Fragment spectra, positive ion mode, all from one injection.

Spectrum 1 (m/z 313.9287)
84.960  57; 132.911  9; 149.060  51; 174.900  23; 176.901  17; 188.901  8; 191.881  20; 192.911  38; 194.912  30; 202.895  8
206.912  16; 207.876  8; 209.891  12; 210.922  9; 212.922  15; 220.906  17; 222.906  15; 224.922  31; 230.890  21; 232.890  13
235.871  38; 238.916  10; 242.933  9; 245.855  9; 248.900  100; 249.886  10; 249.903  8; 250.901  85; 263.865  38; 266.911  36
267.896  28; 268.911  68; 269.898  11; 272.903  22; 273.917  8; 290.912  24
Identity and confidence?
Reads as inorganic or metal-containing ion. (p = 0.80). Elutes at 504 s.

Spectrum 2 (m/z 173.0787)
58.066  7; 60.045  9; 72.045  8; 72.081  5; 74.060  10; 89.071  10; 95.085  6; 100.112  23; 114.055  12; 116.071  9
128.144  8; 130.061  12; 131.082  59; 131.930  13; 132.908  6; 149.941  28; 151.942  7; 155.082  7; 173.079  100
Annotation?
Reads as inorganic or metal-containing ion. This scan alone may not settle the call. (p = 0.78). Elutes at 499 s.

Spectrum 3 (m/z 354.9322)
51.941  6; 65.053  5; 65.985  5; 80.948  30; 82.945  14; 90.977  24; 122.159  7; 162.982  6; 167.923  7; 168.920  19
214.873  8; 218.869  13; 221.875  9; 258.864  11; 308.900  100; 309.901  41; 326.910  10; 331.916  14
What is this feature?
Reads as inorganic or metal-containing ion. (p = 0.80). Elutes at 500 s.

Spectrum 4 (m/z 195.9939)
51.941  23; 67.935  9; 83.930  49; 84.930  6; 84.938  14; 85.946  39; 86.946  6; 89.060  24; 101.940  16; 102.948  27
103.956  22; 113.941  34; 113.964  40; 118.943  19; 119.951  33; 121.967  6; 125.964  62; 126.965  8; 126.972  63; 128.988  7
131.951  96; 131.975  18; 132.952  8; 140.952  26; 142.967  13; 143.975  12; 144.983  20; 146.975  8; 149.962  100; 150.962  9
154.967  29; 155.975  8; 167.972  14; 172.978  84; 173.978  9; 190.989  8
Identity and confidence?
Reads as inorganic or metal-containing ion. (p = 0.80). Elutes at 500 s.

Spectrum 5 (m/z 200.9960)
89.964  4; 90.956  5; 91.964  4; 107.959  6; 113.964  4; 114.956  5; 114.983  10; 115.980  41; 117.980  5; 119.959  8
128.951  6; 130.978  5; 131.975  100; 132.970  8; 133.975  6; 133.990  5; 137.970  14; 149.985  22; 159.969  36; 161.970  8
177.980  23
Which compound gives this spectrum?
Reads as inorganic or metal-containing ion. (p = 0.80). Elutes at 503 s.

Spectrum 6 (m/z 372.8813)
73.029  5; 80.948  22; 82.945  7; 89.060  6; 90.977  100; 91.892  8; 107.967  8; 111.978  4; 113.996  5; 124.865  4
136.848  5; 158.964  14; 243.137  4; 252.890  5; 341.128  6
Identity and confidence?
By mass alone: 89.060 C4H9O2+, 73.029 C3H5O2+. Formula: undetermined. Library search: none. Elutes at 500 s.

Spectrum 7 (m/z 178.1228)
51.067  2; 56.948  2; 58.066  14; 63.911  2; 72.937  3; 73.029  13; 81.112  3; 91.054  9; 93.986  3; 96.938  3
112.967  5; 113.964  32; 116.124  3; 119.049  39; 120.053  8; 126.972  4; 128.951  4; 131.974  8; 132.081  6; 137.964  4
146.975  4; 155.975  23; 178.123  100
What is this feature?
Best ion formula, uncertain: C11H16NO+. Elutes at 499 s.

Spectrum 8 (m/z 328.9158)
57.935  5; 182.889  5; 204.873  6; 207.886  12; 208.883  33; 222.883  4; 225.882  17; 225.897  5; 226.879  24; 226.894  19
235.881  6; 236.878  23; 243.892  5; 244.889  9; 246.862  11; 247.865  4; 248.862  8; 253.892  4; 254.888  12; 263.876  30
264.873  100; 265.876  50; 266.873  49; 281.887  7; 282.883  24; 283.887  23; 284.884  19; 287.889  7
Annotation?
Reads as inorganic or metal-containing ion. (p = 0.80). Elutes at 503 s.

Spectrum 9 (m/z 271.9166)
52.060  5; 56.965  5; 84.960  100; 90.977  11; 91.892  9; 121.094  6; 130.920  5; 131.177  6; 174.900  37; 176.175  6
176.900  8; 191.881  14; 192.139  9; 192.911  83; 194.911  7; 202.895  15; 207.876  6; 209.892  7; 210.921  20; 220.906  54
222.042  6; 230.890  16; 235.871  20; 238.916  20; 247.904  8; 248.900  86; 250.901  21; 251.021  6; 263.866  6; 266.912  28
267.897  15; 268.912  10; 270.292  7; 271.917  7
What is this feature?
Reads as inorganic or metal-containing ion. (p = 0.80). Elutes at 503 s.

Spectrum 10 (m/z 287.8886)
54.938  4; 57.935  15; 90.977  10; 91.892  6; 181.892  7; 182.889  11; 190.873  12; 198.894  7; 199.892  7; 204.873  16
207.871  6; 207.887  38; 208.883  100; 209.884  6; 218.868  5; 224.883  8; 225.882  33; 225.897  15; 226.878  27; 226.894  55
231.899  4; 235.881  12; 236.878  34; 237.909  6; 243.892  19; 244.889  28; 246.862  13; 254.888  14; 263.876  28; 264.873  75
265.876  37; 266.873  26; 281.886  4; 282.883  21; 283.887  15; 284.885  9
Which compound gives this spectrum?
Reads as inorganic or metal-containing ion. (p = 0.80). Elutes at 503 s.

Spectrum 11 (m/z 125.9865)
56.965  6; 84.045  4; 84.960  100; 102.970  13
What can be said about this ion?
Likely calcium adduct ion: CaC3H4NO2+. (p = 0.65). Elutes at 502 s.

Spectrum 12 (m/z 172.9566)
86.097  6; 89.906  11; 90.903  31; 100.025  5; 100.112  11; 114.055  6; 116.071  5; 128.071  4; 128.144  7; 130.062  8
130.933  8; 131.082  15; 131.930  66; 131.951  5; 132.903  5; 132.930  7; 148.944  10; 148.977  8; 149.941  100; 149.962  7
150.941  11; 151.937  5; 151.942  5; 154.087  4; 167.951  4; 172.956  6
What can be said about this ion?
Reads as inorganic or metal-containing ion. (p = 0.80). Elutes at 501 s.

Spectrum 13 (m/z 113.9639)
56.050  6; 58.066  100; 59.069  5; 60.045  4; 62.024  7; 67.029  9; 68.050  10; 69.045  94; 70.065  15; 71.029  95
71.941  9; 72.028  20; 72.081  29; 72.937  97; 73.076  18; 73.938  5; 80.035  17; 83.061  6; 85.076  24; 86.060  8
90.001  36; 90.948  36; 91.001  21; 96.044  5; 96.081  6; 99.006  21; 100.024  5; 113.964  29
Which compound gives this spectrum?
Formula: undetermined. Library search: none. Elutes at 502 s.

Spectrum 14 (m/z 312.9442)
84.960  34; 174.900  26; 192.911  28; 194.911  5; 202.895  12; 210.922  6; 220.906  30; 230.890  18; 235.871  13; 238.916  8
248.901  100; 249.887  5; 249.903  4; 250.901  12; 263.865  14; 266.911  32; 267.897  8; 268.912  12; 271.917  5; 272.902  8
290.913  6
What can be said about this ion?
Reads as inorganic or metal-containing ion. (p = 0.80). Elutes at 505 s.

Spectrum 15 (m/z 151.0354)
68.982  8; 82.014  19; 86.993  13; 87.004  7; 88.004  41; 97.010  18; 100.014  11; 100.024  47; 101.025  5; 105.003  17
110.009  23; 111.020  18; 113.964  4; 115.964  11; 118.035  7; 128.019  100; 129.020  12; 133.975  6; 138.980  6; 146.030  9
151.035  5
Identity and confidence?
Likely magnesium adduct ion: MgC5H7N2O2+. This scan alone may not settle the call. (p = 0.77). Elutes at 502 s.

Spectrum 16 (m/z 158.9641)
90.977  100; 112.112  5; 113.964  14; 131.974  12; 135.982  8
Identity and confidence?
Reads as inorganic or metal-containing ion. (p = 0.80). Elutes at 498 s.

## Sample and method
Source: Homo sapiens
Acquired on: Q Exactive
Study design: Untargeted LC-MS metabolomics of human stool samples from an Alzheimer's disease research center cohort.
Material: stool
Study: U19 Stanford ADRC Samples
